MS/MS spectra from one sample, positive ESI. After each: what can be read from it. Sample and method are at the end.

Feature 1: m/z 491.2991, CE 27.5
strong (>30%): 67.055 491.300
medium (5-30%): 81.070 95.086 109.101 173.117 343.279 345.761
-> By mass alone: 109.101 C8H13+, 95.086 C7H11+, 81.070 C6H9+. No confident formula. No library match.

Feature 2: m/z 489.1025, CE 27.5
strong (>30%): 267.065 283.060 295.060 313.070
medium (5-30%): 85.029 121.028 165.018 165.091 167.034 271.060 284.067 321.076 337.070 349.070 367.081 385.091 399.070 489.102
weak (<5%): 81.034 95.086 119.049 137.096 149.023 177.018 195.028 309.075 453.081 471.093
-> Ion C23H21O12+, likely [M+H]+ of C23H20O12; structure open.

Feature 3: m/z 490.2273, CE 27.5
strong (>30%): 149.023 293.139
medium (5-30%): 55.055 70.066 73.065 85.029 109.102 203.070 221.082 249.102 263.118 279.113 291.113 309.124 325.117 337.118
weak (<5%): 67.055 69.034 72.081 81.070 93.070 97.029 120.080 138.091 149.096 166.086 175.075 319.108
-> By mass alone: 149.023 C8H5O3+, 109.102 C8H13+, 85.029 C4H5O2+, 73.065 C4H9O+, 70.066 C4H8N+. No confident formula. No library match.

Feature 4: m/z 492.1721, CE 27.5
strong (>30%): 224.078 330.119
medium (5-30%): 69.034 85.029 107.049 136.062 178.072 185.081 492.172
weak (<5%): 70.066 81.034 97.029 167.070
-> Neutral losses: C6H10O5 to 330.119. By mass alone: 136.062 C5H6N5+, 107.049 C7H7O+, 85.029 C4H5O2+. Tentative formulas, best first: C21H26N5O9+, score 0.17. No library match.

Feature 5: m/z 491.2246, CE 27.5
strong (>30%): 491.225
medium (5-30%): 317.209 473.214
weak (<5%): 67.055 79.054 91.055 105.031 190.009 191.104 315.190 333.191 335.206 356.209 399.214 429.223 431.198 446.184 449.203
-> Best ion formula, uncertain: C24H36NaO9+.
Assigned peaks: 67.055 = C5H7+; 79.054 = C6H7+; 91.055 = C7H7+; 105.031 = C5H6NaO+; 191.104 = C10H16NaO2+; 317.209 = C18H30NaO3+; 333.191 = C16H29O7+; 335.206 = C16H31O7+; 491.225 = C24H36NaO9+ (precursor)

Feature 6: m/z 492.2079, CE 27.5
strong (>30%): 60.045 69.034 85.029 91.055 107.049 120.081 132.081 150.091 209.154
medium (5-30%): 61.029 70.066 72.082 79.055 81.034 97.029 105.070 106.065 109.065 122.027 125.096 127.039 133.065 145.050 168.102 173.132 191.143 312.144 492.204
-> Neutral losses: C12H20O10 to 168.102. By mass alone: 173.132 C13H17+, 150.091 C9H12NO+, 145.050 C6H9O4+, 132.081 C9H10N+, 127.039 C6H7O3+, 125.096 C8H13O+, 120.081 C8H10N+, 109.065 C7H9O+, 107.049 C7H7O+, 106.065 C7H8N+, 105.070 C8H9+, 97.029 C5H5O2+, 91.055 C7H7+, 85.029 C4H5O2+, 79.055 C6H7+. No confident formula. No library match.

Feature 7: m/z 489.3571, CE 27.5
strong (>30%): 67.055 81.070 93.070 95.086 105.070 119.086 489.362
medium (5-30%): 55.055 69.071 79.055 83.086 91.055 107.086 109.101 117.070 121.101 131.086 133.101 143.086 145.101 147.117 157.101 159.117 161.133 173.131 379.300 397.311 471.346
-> By mass alone: 161.133 C12H17+, 157.101 C12H13+, 145.101 C11H13+, 143.086 C11H11+, 133.101 C10H13+, 131.086 C10H11+, 121.101 C9H13+, 119.086 C9H11+, 117.070 C9H9+, 109.101 C8H13+, 107.086 C8H11+, 105.070 C8H9+, 95.086 C7H11+, 93.070 C7H9+, 91.055 C7H7+, 83.086 C6H11+, 81.070 C6H9+. No confident formula. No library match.

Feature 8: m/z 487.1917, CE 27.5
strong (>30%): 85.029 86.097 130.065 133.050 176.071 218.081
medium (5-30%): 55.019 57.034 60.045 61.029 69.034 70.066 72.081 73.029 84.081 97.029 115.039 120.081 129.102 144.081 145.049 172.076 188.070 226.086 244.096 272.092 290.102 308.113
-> Likely O=C(O)Cc1cn(C2OCC(O)C(O)C2OC2OC(CO)C(O)C(O)C2O)c2ccccc12 or a close isomer (C21H27NO11, [M+NH4]+).
Ranked candidates for C21H27NO11 [M+NH4]+: O=C(O)Cc1cn(C2OCC(O)C(O)C2OC2OC(CO)C(O)C(O)C2O)c2ccccc12, p=0.23; other, p=0.77
Assigned peaks: 55.019 = C3H3O+; 57.034 = C3H5O+; 60.045 = C2H6NO+; 61.029 = C2H5O2+; 69.034 = C4H5O+; 70.066 = C4H8N+; 72.081 = C4H10N+; 73.029 = C3H5O2+; 84.081 = C5H10N+; 85.029 = C4H5O2+; 86.097 = C5H12N+; 97.029 = C5H5O2+; 115.039 = C5H7O3+; 120.081 = C8H10N+; 129.102 = C6H13N2O+; 130.065 = C9H8N+; 133.050 = C5H9O4+; 144.081 = C10H10N+; 145.049 = C6H9O4+; 172.076 = C11H10NO+; 176.071 = C10H10NO2+; 188.070 = C11H10NO2+; 218.081 = C12H12NO3+; 226.086 = C14H12NO2+; 290.102 = C15H16NO5+; 308.113 = C15H18NO6+

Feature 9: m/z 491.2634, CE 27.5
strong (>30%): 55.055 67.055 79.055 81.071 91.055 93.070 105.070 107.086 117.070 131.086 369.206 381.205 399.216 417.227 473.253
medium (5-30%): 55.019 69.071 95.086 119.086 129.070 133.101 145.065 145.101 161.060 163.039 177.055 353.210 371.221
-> The ion is C27H39O8+.
Ranked candidates for C27H40O9 [M+H-H2O]+: Okilactomycin B, CC1CCCC2C=C(C(=O)O)C(C)CC23OC(=O)C2(C)C(=O)C(COCC(O)CO)C(OC23)C(C)C1, p=0.16; other, p=0.84
Assigned peaks: 55.019 = C3H3O+; 55.055 = C4H7+; 67.055 = C5H7+; 69.071 = C5H9+; 79.055 = C6H7+; 81.071 = C6H9+; 91.055 = C7H7+; 93.070 = C7H9+; 95.086 = C7H11+; 105.070 = C8H9+; 107.086 = C8H11+; 117.070 = C9H9+; 119.086 = C9H11+; 129.070 = C10H9+; 131.086 = C10H11+; 133.101 = C10H13+; 145.065 = C10H9O+; 145.101 = C11H13+; 161.060 = C10H9O2+; 163.039 = C9H7O3+; 177.055 = C10H9O3+; 369.206 = C23H29O4+; 371.221 = C23H31O4+; 417.227 = C24H33O6+ (C3H6O2 lost); 473.253 = C27H37O7+ (H2O lost)

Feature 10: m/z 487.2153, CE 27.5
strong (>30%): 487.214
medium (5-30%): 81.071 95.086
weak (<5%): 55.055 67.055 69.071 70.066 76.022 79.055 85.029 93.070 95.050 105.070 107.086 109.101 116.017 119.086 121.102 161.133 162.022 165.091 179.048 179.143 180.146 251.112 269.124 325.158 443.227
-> Neutral losses: CO2 to 443.227. By mass alone: 161.133 C12H17+, 121.102 C9H13+, 119.086 C9H11+, 109.101 C8H13+, 107.086 C8H11+, 105.070 C8H9+, 95.086 C7H11+, 95.050 C6H7O+, 93.070 C7H9+, 85.029 C4H5O2+, 81.071 C6H9+. No confident formula. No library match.

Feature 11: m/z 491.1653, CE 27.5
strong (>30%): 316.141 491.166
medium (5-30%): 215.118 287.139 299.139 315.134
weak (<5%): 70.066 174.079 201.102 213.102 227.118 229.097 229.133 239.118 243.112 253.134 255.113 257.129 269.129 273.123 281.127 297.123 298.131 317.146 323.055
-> Reads as metal adduct ion.

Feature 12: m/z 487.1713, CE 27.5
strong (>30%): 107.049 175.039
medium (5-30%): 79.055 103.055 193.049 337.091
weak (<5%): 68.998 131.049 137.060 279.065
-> By mass alone: 107.049 C7H7O+, 103.055 C8H7+. No confident formula. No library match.

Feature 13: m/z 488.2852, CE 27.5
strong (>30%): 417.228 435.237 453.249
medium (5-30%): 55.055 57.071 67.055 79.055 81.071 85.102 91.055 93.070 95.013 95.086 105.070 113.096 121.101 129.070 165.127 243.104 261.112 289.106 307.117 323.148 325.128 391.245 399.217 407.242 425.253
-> Ion C24H42NO9+, likely [M+NH4]+ of C24H38O9; structure open.
Assigned peaks: 55.055 = C4H7+; 57.071 = C4H9+; 67.055 = C5H7+; 79.055 = C6H7+; 81.071 = C6H9+; 85.102 = C6H13+; 91.055 = C7H7+; 93.070 = C7H9+; 95.013 = C5H3O2+; 95.086 = C7H11+; 105.070 = C8H9+; 113.096 = C7H13O+; 121.101 = C9H13+; 129.070 = C10H9+; 165.127 = C11H17O+; 261.112 = C15H17O4+; 399.217 = C24H31O5+ (H11NO4 lost); 417.228 = C24H33O6+ (H9NO3 lost); 453.249 = C24H37O8+ (H2O + NH3 lost)

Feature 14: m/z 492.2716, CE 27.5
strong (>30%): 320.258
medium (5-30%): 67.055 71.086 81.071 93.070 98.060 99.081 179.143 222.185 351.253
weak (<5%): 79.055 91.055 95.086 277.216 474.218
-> By mass alone: 99.081 C6H11O+, 98.060 C5H8NO+, 93.070 C7H9+, 81.071 C6H9+. No confident formula. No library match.

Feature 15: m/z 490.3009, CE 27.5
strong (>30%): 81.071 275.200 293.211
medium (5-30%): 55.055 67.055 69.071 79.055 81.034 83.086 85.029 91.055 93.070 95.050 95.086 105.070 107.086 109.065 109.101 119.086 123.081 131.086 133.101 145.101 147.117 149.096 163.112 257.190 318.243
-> Best ion formula, uncertain: C24H44NO9+.
Assigned peaks: 55.055 = C4H7+; 67.055 = C5H7+; 69.071 = C5H9+; 79.055 = C6H7+; 81.034 = C5H5O+; 81.071 = C6H9+; 83.086 = C6H11+; 85.029 = C4H5O2+; 91.055 = C7H7+; 93.070 = C7H9+; 95.050 = C6H7O+; 95.086 = C7H11+; 105.070 = C8H9+; 107.086 = C8H11+; 109.065 = C7H9O+; 109.101 = C8H13+; 119.086 = C9H11+; 123.081 = C8H11O+; 131.086 = C10H11+; 133.101 = C10H13+; 145.101 = C11H13+; 147.117 = C11H15+; 149.096 = C10H13O+; 163.112 = C11H15O+; 257.190 = C18H25O+; 293.211 = C18H29O3+

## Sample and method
Source given for the study: Passiflora edulis
MS platform: Q Exactive
Dataset: Reference metabolome of Passiflora edulis, several tissues, redundant spectra removed
